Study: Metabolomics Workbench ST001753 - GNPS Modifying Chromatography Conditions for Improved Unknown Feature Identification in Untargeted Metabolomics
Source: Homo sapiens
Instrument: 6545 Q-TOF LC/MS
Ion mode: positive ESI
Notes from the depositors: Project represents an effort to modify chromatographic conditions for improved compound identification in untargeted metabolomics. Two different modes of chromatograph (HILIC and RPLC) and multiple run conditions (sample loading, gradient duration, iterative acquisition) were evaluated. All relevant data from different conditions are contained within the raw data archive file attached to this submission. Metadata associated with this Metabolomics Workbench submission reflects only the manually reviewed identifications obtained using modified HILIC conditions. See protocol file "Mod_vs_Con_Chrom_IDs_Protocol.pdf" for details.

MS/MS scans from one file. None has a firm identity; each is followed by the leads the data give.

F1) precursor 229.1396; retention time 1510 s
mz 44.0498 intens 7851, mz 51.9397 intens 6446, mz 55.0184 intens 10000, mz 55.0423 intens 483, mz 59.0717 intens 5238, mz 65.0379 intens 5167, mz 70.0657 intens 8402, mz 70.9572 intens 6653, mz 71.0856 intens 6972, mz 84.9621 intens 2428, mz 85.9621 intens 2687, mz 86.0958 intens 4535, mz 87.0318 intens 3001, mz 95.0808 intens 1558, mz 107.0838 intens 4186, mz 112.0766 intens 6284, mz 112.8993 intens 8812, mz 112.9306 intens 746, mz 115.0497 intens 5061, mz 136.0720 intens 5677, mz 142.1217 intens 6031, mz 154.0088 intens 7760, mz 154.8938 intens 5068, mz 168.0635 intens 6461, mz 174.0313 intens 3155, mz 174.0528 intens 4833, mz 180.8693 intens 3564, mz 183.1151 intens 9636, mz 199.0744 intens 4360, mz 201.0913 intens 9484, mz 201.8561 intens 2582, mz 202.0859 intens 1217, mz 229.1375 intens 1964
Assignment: Fragments with one fitting formula: 112.0766 C6H10NO+, 71.0856 C5H11+. No confident formula. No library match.

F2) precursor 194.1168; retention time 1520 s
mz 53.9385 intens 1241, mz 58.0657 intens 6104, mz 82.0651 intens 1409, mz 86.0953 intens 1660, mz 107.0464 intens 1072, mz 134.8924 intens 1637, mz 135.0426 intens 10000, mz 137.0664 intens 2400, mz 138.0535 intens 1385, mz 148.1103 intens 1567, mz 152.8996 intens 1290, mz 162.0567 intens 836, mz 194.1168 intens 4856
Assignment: Likely formula C11H15NO2 ([M+H]+, ion C11H16NO2+).

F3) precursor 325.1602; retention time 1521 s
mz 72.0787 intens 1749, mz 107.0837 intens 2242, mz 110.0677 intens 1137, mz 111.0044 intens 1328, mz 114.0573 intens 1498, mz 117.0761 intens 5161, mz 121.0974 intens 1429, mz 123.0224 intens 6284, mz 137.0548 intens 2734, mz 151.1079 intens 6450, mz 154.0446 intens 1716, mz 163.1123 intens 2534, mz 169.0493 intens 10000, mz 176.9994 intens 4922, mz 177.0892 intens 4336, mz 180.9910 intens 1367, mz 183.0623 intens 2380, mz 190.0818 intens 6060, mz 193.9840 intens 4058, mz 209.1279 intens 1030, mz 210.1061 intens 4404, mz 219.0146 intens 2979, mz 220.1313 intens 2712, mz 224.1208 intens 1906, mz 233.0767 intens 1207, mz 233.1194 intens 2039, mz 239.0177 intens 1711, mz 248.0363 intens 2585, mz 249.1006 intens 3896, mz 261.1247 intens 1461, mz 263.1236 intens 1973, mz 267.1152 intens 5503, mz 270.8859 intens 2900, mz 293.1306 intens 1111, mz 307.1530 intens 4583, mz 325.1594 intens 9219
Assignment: Fragments with one fitting formula: 163.1123 C11H15O+. No confident formula. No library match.

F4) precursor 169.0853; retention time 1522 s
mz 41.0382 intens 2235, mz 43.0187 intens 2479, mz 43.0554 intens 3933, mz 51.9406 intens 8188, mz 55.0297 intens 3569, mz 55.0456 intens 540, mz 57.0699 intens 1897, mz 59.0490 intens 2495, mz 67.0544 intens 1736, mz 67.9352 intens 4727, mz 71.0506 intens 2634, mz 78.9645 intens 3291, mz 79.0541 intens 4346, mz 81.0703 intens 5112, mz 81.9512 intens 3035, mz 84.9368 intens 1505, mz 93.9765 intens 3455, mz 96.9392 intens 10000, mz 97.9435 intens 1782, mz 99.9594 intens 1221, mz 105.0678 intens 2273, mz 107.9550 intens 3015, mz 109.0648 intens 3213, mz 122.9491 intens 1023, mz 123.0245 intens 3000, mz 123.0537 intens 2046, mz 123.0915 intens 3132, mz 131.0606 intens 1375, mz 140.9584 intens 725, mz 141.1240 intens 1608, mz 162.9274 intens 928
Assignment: Tentative composition C9H13O3+. Some main peaks are unassigned, so the spectrum may be mixed.

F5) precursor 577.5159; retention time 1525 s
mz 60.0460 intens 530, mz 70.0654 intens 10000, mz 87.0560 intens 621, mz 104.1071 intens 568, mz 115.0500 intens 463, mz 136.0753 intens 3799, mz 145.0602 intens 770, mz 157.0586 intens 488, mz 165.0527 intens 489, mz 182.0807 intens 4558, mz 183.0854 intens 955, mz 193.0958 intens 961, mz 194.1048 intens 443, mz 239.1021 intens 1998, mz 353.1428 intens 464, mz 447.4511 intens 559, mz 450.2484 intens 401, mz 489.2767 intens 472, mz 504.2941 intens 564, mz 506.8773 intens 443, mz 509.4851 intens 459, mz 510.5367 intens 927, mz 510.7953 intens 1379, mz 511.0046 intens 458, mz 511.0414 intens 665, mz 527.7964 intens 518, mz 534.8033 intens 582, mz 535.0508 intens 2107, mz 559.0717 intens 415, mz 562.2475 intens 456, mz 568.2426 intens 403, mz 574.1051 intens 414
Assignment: Fragments with one fitting formula: 145.0602 C5H9N2O3+, 104.1071 C5H14NO+, 87.0560 C3H7N2O+, 70.0654 C4H8N+. Tentative formulas, best first: C32H69N2O6+ (score 0.08, explains 58%). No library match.

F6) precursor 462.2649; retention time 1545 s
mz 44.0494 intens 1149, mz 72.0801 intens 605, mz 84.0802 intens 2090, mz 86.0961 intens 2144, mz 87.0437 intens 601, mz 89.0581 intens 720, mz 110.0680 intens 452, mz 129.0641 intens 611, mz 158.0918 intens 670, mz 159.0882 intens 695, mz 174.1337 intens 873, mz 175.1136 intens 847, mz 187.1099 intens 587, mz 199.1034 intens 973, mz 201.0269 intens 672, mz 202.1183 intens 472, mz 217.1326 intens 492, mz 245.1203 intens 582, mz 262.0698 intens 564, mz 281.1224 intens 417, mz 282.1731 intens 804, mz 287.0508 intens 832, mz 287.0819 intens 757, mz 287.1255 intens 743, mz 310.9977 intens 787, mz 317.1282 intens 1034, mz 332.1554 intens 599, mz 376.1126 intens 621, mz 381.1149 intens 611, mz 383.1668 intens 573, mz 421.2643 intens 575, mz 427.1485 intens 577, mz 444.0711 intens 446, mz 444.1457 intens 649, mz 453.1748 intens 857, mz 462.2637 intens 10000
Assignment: Fragments with one fitting formula: 174.1337 C6H16N5O+, 87.0437 C4H7O2+, 86.0961 C5H12N+, 84.0802 C5H10N+, 72.0801 C4H10N+, 44.0494 C2H6N+. No confident formula. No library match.

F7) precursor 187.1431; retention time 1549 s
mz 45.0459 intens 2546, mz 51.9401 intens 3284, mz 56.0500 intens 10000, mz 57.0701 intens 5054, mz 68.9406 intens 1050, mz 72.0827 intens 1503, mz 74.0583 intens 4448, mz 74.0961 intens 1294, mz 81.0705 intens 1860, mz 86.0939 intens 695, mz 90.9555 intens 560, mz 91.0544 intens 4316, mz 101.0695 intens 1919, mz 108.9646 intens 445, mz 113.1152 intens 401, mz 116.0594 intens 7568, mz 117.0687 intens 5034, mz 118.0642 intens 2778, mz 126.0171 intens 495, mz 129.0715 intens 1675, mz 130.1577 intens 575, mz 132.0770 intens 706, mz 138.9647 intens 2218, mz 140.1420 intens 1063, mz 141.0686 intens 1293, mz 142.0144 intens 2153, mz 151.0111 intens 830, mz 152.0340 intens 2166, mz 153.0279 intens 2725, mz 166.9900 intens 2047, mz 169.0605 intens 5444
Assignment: Fragments with one fitting formula: 140.1420 C9H18N+, 81.0705 C6H9+, 74.0961 C4H12N+, 57.0701 C4H9+, 56.0500 C3H6N+. No confident formula. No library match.

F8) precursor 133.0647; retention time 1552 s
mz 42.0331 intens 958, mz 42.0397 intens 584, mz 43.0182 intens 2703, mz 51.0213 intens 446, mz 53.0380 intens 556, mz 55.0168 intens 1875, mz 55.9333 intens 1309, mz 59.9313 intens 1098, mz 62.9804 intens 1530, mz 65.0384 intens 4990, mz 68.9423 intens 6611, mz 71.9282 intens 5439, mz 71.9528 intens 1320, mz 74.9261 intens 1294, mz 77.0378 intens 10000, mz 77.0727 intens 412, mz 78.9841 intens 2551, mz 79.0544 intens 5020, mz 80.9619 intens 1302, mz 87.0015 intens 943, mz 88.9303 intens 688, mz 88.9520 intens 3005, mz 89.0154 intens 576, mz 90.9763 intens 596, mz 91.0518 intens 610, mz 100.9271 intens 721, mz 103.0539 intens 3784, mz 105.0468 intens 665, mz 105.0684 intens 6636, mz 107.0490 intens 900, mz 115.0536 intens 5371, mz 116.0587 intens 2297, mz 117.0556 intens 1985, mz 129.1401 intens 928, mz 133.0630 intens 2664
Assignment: Likely formula C9H8O ([M+H]+, ion C9H9O+).

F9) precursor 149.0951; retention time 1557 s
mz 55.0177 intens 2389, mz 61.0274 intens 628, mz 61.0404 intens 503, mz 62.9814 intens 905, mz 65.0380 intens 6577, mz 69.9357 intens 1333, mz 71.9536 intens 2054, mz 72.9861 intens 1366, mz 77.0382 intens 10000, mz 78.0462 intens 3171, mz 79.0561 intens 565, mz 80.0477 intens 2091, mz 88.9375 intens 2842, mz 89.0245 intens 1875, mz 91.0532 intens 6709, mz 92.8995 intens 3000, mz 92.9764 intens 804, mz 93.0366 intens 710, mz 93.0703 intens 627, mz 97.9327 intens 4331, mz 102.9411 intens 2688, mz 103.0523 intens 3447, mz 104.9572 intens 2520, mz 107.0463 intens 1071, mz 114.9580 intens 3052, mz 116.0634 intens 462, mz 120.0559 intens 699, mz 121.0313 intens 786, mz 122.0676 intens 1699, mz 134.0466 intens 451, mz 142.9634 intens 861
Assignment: Tentative composition C10H13O+. This spectrum alone may not be enough to confirm it. Some main peaks are unassigned, so the spectrum may be mixed.

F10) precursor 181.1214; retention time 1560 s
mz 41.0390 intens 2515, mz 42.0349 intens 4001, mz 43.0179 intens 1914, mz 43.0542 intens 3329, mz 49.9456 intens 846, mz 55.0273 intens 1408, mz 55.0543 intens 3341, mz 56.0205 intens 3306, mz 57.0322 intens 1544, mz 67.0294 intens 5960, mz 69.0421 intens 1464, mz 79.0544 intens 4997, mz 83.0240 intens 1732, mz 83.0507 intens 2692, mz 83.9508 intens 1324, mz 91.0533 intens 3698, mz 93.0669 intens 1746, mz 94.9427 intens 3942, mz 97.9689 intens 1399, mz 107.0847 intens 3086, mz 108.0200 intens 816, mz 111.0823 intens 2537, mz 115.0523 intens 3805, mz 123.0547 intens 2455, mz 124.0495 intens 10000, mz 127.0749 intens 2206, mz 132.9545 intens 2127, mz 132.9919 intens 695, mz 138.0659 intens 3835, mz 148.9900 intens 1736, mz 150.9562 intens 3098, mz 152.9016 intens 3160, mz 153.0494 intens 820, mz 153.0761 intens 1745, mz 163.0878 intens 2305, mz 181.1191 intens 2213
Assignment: Fragments with one fitting formula: 79.0544 C6H7+, 55.0543 C4H7+, 43.0542 C3H7+, 43.0179 C2H3O+, 41.0390 C3H5+. No confident formula. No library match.

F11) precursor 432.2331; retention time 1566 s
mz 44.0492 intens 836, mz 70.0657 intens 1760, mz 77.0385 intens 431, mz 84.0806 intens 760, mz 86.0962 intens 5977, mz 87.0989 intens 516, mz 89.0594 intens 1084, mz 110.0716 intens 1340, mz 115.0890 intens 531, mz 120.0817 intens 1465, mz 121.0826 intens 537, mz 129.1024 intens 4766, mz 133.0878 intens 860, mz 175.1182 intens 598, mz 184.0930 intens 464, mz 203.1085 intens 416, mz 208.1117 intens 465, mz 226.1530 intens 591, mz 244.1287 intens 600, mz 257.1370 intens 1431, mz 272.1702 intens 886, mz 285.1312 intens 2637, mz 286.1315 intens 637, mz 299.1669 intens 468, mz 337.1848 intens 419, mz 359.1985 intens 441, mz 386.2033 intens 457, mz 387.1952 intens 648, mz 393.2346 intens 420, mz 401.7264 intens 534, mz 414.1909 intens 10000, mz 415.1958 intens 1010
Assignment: Fragments with one fitting formula: 120.0817 C8H10N+, 89.0594 C4H9O2+, 86.0962 C5H12N+, 84.0806 C5H10N+, 70.0657 C4H8N+, 44.0492 C2H6N+. No confident formula. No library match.

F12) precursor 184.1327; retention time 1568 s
mz 43.0182 intens 9409 <C2H3O+>, mz 55.0545 intens 10000 <C4H7+>, mz 57.0699 intens 1211 <C4H9+>, mz 69.0323 intens 402 <C4H5O+>, mz 69.0687 intens 2150 <C5H9+>, mz 71.0609 intens 1372, mz 79.0540 intens 3142 <C6H7+>, mz 80.9624 intens 1422, mz 82.0303 intens 955, mz 84.9376 intens 2335, mz 86.0582 intens 1470, mz 96.0814 intens 1792 <C6H10N+ loss of C4H8O2>, mz 97.9445 intens 2688, mz 97.9713 intens 590, mz 98.9450 intens 3137, mz 98.9851 intens 1350, mz 100.0733 intens 1807, mz 104.1074 intens 1387 <C5H14NO+ loss of C5H4O>, mz 109.9655 intens 456, mz 111.1162 intens 1682 <C8H15+ loss of C2H3NO2>, mz 111.9679 intens 1655, mz 113.0268 intens 698, mz 115.0389 intens 1481, mz 121.1018 intens 1602 <C9H13+ loss of CH5NO2>, mz 124.0043 intens 1044, mz 124.9962 intens 2559, mz 125.9915 intens 781, mz 128.1042 intens 747, mz 141.0585 intens 984
Assignment: Tentative composition C10H18NO2+. Confidence 0.88.

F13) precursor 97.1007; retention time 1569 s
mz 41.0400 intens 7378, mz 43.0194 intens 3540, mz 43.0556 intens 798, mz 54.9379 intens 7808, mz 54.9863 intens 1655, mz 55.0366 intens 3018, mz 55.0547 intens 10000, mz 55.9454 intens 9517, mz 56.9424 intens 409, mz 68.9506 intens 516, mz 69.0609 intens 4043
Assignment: Mass differences fit C3H6 to 55.0547. Fragments with one fitting formula: 55.0547 C4H7+. No confident formula. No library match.

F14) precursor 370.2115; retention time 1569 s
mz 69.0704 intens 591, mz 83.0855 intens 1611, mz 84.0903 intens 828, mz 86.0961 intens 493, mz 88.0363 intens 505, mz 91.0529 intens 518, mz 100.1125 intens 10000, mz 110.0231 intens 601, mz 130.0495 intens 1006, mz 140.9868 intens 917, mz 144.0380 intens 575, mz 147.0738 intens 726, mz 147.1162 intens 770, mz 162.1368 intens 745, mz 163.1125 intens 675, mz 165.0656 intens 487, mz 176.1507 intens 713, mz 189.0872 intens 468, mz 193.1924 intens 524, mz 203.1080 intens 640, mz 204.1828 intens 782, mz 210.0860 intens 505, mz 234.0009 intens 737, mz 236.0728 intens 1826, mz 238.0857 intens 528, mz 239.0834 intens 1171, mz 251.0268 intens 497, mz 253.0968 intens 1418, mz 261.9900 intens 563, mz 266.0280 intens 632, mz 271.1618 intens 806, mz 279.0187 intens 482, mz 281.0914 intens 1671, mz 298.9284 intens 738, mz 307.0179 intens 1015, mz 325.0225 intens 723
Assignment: Fragments with one fitting formula: 163.1125 C11H15O+, 147.1162 C11H15+, 130.0495 C5H8NO3+, 110.0231 C5H4NO2+, 100.1125 C6H14N+, 83.0855 C6H11+, 69.0704 C5H9+. No confident formula. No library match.

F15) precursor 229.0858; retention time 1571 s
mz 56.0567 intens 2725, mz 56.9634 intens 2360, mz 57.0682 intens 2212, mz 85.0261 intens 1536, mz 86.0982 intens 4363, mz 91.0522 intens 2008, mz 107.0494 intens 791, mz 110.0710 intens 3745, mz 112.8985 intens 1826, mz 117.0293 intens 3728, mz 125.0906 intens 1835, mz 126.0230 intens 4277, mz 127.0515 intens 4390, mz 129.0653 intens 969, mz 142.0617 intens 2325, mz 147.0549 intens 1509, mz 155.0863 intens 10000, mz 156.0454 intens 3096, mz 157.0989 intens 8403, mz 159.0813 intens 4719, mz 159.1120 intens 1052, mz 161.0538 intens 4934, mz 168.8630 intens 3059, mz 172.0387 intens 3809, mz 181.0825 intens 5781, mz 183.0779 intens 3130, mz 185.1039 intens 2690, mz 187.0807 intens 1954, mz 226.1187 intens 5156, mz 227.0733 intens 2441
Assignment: Mass differences fit CH4S to 181.0825, C2H2O3 to 155.0863. Fragments with one fitting formula: 155.0863 C12H11+. No confident formula. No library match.

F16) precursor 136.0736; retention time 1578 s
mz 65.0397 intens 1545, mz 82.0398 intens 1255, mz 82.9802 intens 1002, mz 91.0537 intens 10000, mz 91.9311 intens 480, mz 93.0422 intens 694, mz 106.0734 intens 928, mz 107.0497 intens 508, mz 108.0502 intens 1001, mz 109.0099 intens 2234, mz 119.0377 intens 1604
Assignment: Fragments with one fitting formula: 91.0537 C7H7+. No confident formula. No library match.
